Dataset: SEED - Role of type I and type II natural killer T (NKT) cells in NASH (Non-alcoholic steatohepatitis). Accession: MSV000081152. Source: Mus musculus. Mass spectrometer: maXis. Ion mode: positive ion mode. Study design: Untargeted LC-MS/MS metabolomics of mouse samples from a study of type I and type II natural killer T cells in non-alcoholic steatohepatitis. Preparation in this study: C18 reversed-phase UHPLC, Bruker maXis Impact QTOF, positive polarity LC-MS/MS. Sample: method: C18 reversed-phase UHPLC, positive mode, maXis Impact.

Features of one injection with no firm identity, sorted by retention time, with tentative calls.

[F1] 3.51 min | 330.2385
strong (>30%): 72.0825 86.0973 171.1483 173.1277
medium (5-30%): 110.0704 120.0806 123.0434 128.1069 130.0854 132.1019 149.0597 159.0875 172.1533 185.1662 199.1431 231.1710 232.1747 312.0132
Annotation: Ion formula C16H32N3O4+; adduct and structure open.
Assigned peaks: 86.0973 C5H12N+ | 110.0704 C5H8N3+ | 120.0806 C8H10N+ | 123.0434 C7H7O2+ | 128.1069 C7H14NO+ | 130.0854 C6H12NO2+ | 132.1019 C6H14NO2+ | 149.0597 C9H9O2+ | 171.1483 C9H19N2O+ | 173.1277 C8H17N2O2+ | 199.1431 C10H19N2O2+ | 231.1710 C11H23N2O3+ loss of C5H9NO

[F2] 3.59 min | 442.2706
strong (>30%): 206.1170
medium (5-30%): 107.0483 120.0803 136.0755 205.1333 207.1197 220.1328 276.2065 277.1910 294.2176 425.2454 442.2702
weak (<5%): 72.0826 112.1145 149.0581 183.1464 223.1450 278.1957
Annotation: Likely formula C25H35N3O4 ([M+H]+, ion C25H36N3O4+).
Ranked candidates for C25H35N3O4 [M+H]+: NCCCCN(CCCNC(=O)CCc1ccc(O)cc1)C(=O)CCc1ccc(O)cc1 (in silico) 11% | O=C(CCc1ccc(O)cc1)NCCCCNCCCNC(=O)CCc1ccc(O)cc1 (in silico) 5% | not listed 84%
Assigned peaks: 107.0483 C7H7O+ | 120.0803 C8H10N+ | 136.0755 C8H10NO+ | 205.1333 C12H17N2O+ | 206.1170 C12H16NO2+ | 220.1328 C13H18NO2+ | 223.1450 C12H19N2O2+ | 276.2065 C16H26N3O+ | 277.1910 C16H25N2O2+ | 294.2176 C16H28N3O2+ | 425.2454 C25H33N2O4+ loss of NH3 | 442.2702 C25H36N3O4+ precursor

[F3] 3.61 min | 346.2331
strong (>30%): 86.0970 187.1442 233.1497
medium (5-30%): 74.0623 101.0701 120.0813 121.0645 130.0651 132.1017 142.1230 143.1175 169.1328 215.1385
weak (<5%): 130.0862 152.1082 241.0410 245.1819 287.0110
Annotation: [M+H]+ of C16H31N3O5; a weak lead is Thr-Leu-Ile, CCC(C)C(NC(=O)C(CC(C)C)NC(=O)C(N)C(C)O)C(=O)O or something close to it.
Ranked candidates for C16H31N3O5 [M+H]+: Thr-Ile-Ile, CCC(C)C(NC(=O)C(NC(=O)C(N)C(C)O)C(C)CC)C(=O)O 13% | Thr-Ile-Leu, CCC(C)C(NC(=O)C(N)C(C)O)C(=O)NC(CC(C)C)C(=O)O 7% | Thr-Leu-Ile, CCC(C)C(NC(=O)C(CC(C)C)NC(=O)C(N)C(C)O)C(=O)O 5% | not listed 75%
Assigned peaks: 86.0970 C5H12N+ | 101.0701 C4H9N2O+ | 120.0813 C8H10N+ | 121.0645 C8H9O+ | 130.0651 C9H8N+ | 130.0862 C6H12NO2+ | 132.1017 C6H14NO2+ | 142.1230 C8H16NO+ | 143.1175 C7H15N2O+ | 169.1328 C9H17N2O+ | 187.1442 C9H19N2O2+ | 215.1385 C10H19N2O3+ | 233.1497 C10H21N2O4+

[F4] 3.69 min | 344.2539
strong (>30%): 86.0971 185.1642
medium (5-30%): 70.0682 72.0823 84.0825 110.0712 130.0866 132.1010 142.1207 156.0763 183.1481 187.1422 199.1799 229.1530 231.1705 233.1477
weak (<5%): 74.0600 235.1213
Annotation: Likely formula C17H33N3O4 ([M+H]+, ion C17H34N3O4+).
Assigned peaks: 74.0600 C3H8NO+ | 86.0971 C5H12N+ | 110.0712 C5H8N3+ | 130.0866 C6H12NO2+ | 132.1010 C6H14NO2+ | 156.0763 C6H10N3O2+ | 183.1481 C10H19N2O+ | 185.1642 C10H21N2O+ | 199.1799 C11H23N2O+ | 229.1530 C11H21N2O3+ | 231.1705 C11H23N2O3+

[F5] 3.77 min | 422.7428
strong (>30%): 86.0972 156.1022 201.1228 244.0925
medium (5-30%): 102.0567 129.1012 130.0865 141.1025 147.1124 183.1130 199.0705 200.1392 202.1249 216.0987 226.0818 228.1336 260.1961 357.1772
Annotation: Small ions: 156.1022 C8H14NO2+, 147.1124 C6H15N2O2+, 141.1025 C7H13N2O+, 130.0865 C6H12NO2+, 86.0972 C5H12N+.

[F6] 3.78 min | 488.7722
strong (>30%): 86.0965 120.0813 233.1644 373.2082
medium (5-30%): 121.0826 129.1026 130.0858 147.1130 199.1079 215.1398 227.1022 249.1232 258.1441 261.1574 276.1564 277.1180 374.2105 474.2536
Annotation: Small ions: 129.1026 C6H13N2O+, 120.0813 C8H10N+, 86.0965 C5H12N+.

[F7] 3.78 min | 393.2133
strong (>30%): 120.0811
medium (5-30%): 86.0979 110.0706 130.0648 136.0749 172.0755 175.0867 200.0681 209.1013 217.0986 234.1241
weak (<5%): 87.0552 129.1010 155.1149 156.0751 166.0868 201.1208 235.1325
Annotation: Likely formula C19H28N4O5 ([M+H]+, ion C19H29N4O5+).
Ranked candidates for C19H28N4O5 [M+H]+: Asn-Phe-Leu, CC(C)CC(NC(=O)C(Cc1ccccc1)NC(=O)C(N)CC(N)=O)C(=O)O 30% | Asn-Phe-Ile, CCC(C)C(NC(=O)C(Cc1ccccc1)NC(=O)C(N)CC(N)=O)C(=O)O 9% | not listed 61%
Assigned peaks: 87.0552 C3H7N2O+ | 110.0706 C5H8N3+ | 120.0811 C8H10N+ | 130.0648 C9H8N+ | 136.0749 C8H10NO+ | 166.0868 C9H12NO2+ | 172.0755 C11H10NO+ | 175.0867 C10H11N2O+ | 234.1241 C12H16N3O2+

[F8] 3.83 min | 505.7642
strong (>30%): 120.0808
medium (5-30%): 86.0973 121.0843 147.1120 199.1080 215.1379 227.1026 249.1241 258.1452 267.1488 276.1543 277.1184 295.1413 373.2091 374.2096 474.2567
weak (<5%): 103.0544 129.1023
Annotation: Small ions: 147.1120 C6H15N2O2+, 120.0808 C8H10N+, 86.0973 C5H12N+.

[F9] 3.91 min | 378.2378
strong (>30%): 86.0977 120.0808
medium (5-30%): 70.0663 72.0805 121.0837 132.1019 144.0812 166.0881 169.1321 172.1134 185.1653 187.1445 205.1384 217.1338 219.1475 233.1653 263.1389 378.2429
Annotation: Likely formula C20H31N3O4 ([M+H]+, ion C20H32N3O4+).
Ranked candidates for C20H31N3O4 [M+H]+: Phe-Val-Ile, CCC(C)C(NC(=O)C(NC(=O)C(N)Cc1ccccc1)C(C)C)C(=O)O 5% | Phe-Leu-Val, CC(C)CC(NC(=O)C(N)Cc1ccccc1)C(=O)NC(C(=O)O)C(C)C 5% | Phe-Ile-Val, CCC(C)C(NC(=O)C(N)Cc1ccccc1)C(=O)NC(C(=O)O)C(C)C 4% | not listed 86%
Assigned peaks: 72.0805 C4H10N+ | 120.0808 C8H10N+ | 132.1019 C6H14NO2+ | 144.0812 C10H10N+ | 185.1653 C10H21N2O+ | 187.1445 C9H19N2O2+ | 217.1338 C13H17N2O+ | 233.1653 C14H21N2O+ | 263.1389 C14H19N2O3+

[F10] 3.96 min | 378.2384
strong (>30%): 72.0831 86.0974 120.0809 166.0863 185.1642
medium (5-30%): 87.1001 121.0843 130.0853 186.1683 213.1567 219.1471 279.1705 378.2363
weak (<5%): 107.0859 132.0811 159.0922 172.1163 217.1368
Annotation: [M+H]+ of C20H31N3O4; a weak lead is Val-Ile-Phe, CCC(C)C(NC(=O)C(N)C(C)C)C(=O)NC(Cc1ccccc1)C(=O)O or something close to it. Class: Polypeptides.
Ranked candidates for C20H31N3O4 [M+H]+: Val-Leu-Phe, CC(C)CC(NC(=O)C(N)C(C)C)C(=O)NC(Cc1ccccc1)C(=O)O 19% | Val-Ile-Phe, CCC(C)C(NC(=O)C(N)C(C)C)C(=O)NC(Cc1ccccc1)C(=O)O 8% | not listed 73%
Assigned peaks: 120.0809 C8H10N+ | 130.0853 C6H12NO2+ | 132.0811 C9H10N+ | 166.0863 C9H12NO2+ | 185.1642 C10H21N2O+ | 279.1705 C15H23N2O3+ loss of C5H9NO | 378.2363 C20H32N3O4+ precursor

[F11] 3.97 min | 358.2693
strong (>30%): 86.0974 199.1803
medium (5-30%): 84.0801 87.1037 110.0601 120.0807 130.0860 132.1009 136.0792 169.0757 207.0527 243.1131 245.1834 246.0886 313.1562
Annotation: Ion formula C18H36N3O4+; adduct and structure open.

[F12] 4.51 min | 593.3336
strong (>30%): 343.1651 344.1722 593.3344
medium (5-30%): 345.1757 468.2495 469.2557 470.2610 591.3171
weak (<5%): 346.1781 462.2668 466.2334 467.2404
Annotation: Likely formula C33H44N4O6 ([M+H]+, ion C33H45N4O6+).
Ranked candidates for C33H44N4O6 [M+H]+: CCC1=C(C)C(Cc2[nH]c(C=C3N=C(CC4NC(=O)C(C)C4CC)C(C)=C3CCC(=O)O)c(CCC(=O)O)c2C)NC1=O (in silico) 16% | not listed 84%
Assigned peaks: 343.1651 C19H23N2O4+ | 344.1722 C19H24N2O4+• | 467.2404 C28H35O6+ | 468.2495 C26H34N3O5+ | 469.2557 C28H37O6+ | 593.3344 C33H45N4O6+ precursor

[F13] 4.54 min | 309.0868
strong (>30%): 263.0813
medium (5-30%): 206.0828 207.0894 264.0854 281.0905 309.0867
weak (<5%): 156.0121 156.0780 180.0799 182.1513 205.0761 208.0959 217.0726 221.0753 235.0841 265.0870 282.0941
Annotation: [M+H]+ of C17H12N2O4, probably Flazin, O=C(O)c1cc2c([nH]c3ccccc32)c(-c2ccc(CO)o2)n1.
Ranked candidates for C17H12N2O4 [M+H]+: Flazin, O=C(O)c1cc2c([nH]c3ccccc32)c(-c2ccc(CO)o2)n1 81% | not listed 19%
Assigned peaks: 180.0799 C13H10N+ | 206.0828 C14H10N2+• | 263.0813 C16H11N2O2+ loss of CH2O2 | 281.0905 C16H13N2O3+ loss of CO | 309.0867 C17H13N2O4+ precursor

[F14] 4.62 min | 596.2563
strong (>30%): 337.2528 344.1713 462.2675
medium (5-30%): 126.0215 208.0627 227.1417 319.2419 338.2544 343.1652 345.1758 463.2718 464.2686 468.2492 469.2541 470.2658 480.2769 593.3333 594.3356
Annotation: [M+H]+ of C26H45NO10S2; a weak lead is 3-Sulfocholyltaurine, CC(CCC(=O)NCCS(=O)(=O)O)C1CCC2C3C(O)CC4CC(OS(=O)(=O)O)CCC4(C)C3CC(O)C12C or something close to it.
Ranked candidates for C26H45NO10S2 [M+H]+: 3-Sulfocholyltaurine, CC(CCC(=O)NCCS(=O)(=O)O)C1CCC2C3C(O)CC4CC(OS(=O)(=O)O)CCC4(C)C3CC(O)C12C 42% | CC(CCC(=O)NCCS(=O)(=O)O)C1CCC2C3C(OS(=O)(=O)O)CC4CC(O)CCC4(C)C3CC(O)C12C 6% | not listed 52%
Assigned peaks: 126.0215 C2H8NO3S+ | 208.0627 C7H14NO4S+ | 227.1417 C16H19O+ | 319.2419 C24H31+ | 337.2528 C24H33O+ | 464.2686 C22H42NO7S+ | 480.2769 C22H42NO10+

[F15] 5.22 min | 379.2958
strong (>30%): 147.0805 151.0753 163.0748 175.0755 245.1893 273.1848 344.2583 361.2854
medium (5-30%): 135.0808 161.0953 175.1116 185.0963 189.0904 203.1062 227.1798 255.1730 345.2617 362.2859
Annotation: Ion formula probably C22H39N2O3+.
Assigned peaks: 135.0808 C9H11O+ | 147.0805 C10H11O+ | 151.0753 C9H11O2+ | 161.0953 C11H13O+ | 163.0748 C10H11O2+ | 175.0755 C11H11O2+ | 175.1116 C12H15O+ | 185.0963 C13H13O+ | 189.0904 C12H13O2+ | 203.1062 C13H15O2+ | 245.1893 C17H25O+ | 344.2583 C22H34NO2+ loss of H2O + NH3 | 361.2854 C22H37N2O2+ loss of H2O

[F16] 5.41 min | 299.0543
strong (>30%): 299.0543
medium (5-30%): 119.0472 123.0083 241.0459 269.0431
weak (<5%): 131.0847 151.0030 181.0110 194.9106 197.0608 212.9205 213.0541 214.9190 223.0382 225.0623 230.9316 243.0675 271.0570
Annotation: Ion formula C16H11O6+; adduct and structure open. This scan alone may not settle the call.

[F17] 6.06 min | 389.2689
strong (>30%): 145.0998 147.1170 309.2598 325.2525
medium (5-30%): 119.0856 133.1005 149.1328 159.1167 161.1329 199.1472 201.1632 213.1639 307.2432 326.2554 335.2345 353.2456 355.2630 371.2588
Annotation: Tentatively 3,12-Diketocholanic acid, CC(CCC(=O)O)C1CCC2C3CCC4CC(=O)CCC4(C)C3CC(=O)C12C (C24H36O4, [M+H]+). Class: Steroids and steroid derivatives.
Ranked candidates for C24H36O4 [M+H]+: 3,12-Diketocholanic acid, CC(CCC(=O)O)C1CCC2C3CCC4CC(=O)CCC4(C)C3CC(=O)C12C 68% | 7,12-Dioxo-5beta-cholan-24-oic acid, CC(CCC(=O)O)C1CCC2C3C(=O)CC4CCCCC4(C)C3CC(=O)C12C 3% | not listed 29%
Assigned peaks: 119.0856 C9H11+ | 133.1005 C10H13+ | 147.1170 C11H15+ | 149.1328 C11H17+ | 159.1167 C12H15+ | 161.1329 C12H17+ | 199.1472 C15H19+ | 201.1632 C15H21+ | 213.1639 C16H21+ | 307.2432 C23H31+ loss of CH6O4 | 325.2525 C23H33O+ loss of CH2O2 + H2O | 335.2345 C24H31O+ loss of 3 H2O | 353.2456 C24H33O2+ loss of 2 H2O | 371.2588 C24H35O3+ loss of H2O

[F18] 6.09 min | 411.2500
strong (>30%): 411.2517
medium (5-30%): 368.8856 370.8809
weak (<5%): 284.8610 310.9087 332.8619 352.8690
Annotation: Ion formula probably C24H36NaO4+. This scan alone may not settle the call.

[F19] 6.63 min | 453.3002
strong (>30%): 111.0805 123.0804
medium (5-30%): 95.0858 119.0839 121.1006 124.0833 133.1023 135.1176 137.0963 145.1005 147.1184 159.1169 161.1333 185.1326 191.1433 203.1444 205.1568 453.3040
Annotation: Likely formula C29H40O4 ([M+H]+, ion C29H41O4+).
Assigned peaks: 95.0858 C7H11+ | 111.0805 C7H11O+ | 121.1006 C9H13+ | 123.0804 C8H11O+ | 135.1176 C10H15+ | 137.0963 C9H13O+ | 145.1005 C11H13+ | 159.1169 C12H15+ | 185.1326 C14H17+ | 191.1433 C13H19O+ | 453.3040 C29H41O4+ precursor

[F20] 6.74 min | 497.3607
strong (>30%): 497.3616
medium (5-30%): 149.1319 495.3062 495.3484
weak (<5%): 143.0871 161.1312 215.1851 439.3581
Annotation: Ion formula probably C32H49O4+. This scan alone may not settle the call.

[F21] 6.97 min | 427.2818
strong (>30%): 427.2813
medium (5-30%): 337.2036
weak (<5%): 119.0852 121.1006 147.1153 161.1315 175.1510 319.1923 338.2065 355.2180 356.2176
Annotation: Ion formula probably C27H39O4+. This scan alone may not settle the call.

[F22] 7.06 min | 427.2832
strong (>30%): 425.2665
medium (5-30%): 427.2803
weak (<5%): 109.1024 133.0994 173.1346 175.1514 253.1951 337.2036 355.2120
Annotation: Ion formula probably C25H40NaO4+. Another ion of the same compound would help confirm this.

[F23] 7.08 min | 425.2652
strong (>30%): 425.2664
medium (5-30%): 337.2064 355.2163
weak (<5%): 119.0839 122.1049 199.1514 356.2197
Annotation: Ion formula probably C25H38NaO4+. This scan alone may not settle the call.

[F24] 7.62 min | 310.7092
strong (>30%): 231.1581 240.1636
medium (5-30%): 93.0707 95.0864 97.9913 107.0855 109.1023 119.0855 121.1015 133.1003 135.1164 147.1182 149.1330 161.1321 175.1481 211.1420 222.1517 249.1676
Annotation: Small ions: 107.0855 C8H11+, 95.0864 C7H11+, 93.0707 C7H9+.

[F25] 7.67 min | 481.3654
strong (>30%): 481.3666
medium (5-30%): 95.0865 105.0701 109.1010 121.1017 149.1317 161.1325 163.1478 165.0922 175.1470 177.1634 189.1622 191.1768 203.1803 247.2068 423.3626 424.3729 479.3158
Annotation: Likely formula C30H50O3 ([M+Na]+, ion C30H50NaO3+).
Assigned peaks: 105.0701 C8H9+ | 109.1010 C8H13+ | 121.1017 C9H13+ | 149.1317 C11H17+ | 161.1325 C12H17+ | 163.1478 C12H19+ | 175.1470 C13H19+ | 177.1634 C13H21+ | 203.1803 C15H23+ | 247.2068 C17H27O+ | 423.3626 C30H47O+ loss of H3NaO2 | 481.3666 C30H50NaO3+ precursor
